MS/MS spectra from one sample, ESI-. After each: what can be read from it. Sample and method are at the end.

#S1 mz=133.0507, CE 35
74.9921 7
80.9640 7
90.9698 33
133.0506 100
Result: Ion formula C5H9O4-; adduct and structure open. This scan alone may not settle the call. It comes off at 1260 s.

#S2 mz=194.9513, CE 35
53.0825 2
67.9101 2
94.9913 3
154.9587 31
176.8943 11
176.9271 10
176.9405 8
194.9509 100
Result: Likely inorganic or metal-containing ion. It comes off at 1267 s.

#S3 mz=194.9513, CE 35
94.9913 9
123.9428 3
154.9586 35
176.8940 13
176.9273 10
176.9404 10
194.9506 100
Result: Likely inorganic or metal-containing ion. It comes off at 1228 s.

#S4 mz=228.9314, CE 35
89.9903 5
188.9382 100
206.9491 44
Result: Likely inorganic or metal-containing ion. This scan alone may not settle the call. It comes off at 1239 s.

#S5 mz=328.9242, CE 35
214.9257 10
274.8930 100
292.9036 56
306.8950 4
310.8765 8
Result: Likely inorganic or metal-containing ion. It comes off at 1249 s.

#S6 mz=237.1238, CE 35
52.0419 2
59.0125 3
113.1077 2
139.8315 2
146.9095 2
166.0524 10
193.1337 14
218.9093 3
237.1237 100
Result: Ion formula probably C12H17N2O3-. This scan alone may not settle the call. It comes off at 1221 s.

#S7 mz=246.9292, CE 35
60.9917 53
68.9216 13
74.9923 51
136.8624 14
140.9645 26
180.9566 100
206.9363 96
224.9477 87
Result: Likely inorganic or metal-containing ion. It comes off at 1243 s.

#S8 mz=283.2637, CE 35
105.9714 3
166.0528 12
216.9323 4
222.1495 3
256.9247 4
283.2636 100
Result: Ion formula C18H35O2-; adduct and structure open. It comes off at 1232 s.

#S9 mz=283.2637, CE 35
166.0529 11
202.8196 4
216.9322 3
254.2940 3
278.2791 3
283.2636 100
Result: Ion formula C18H35O2-; adduct and structure open. It comes off at 1256 s.

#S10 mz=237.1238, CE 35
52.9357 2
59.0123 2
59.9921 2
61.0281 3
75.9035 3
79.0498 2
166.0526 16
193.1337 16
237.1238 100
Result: Ion formula probably C12H17N2O3-. This scan alone may not settle the call. It comes off at 1270 s.

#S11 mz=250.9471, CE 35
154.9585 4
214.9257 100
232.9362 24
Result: Likely inorganic or metal-containing ion. It comes off at 1239 s.

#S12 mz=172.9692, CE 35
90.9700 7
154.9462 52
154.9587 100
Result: Likely inorganic or metal-containing ion. It comes off at 1267 s.

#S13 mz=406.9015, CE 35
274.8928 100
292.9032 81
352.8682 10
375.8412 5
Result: Likely inorganic or metal-containing ion. It comes off at 1204 s.

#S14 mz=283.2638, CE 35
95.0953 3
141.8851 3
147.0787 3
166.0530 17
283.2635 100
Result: Ion formula probably C18H35O2-. It comes off at 1207 s.

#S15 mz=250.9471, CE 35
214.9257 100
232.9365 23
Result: Likely inorganic or metal-containing ion. It comes off at 1263 s.

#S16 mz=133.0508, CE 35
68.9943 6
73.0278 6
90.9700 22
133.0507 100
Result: Ion formula probably C5H9O4-. This scan alone may not settle the call. It comes off at 1235 s.

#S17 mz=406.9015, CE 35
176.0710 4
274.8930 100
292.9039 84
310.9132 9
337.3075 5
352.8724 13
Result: Likely inorganic or metal-containing ion. It comes off at 1256 s.

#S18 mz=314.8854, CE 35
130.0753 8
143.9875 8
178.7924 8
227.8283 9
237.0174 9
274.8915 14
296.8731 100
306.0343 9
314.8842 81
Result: Likely inorganic or metal-containing ion. It comes off at 1256 s.

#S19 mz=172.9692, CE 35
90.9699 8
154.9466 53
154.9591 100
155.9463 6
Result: Likely inorganic or metal-containing ion. It comes off at 1242 s.

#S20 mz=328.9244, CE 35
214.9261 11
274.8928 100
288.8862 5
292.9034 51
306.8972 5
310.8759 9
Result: Likely inorganic or metal-containing ion. It comes off at 1274 s.

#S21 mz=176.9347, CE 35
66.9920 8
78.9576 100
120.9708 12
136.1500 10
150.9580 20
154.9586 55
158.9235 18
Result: Likely inorganic or metal-containing ion. The spectrum may be mixed. It comes off at 1267 s.

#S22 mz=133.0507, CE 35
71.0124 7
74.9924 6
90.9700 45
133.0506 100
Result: Ion formula C5H9O4-; adduct and structure open. This scan alone may not settle the call. It comes off at 1211 s.

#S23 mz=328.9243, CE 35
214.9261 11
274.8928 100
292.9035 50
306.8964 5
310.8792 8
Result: Likely inorganic or metal-containing ion. It comes off at 1225 s.

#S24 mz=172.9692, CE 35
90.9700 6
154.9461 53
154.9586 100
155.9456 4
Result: Likely inorganic or metal-containing ion. It comes off at 1218 s.

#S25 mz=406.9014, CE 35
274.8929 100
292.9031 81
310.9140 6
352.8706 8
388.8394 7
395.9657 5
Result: Likely inorganic or metal-containing ion. It comes off at 1232 s.

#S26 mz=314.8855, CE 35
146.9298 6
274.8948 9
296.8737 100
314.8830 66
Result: Likely inorganic or metal-containing ion. This scan alone may not settle the call. It comes off at 1207 s.

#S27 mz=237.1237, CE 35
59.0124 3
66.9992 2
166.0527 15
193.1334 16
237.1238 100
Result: Ion formula probably C12H17N2O3-. This scan alone may not settle the call. It comes off at 1246 s.

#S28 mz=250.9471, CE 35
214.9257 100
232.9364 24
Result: Likely inorganic or metal-containing ion. It comes off at 1215 s.

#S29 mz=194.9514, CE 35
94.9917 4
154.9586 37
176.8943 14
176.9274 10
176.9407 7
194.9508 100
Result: Likely inorganic or metal-containing ion. It comes off at 1204 s.

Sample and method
Organism: Mus musculus
MS platform: Thermo Q Exactive Orbitrap
Run details: time: embryonic day 15; genotype: wild type dam; health: normal pregnancy (euglycemic); treatment: 13C-glucose infusion of dam for 3 hours; material: fetal brain
Project: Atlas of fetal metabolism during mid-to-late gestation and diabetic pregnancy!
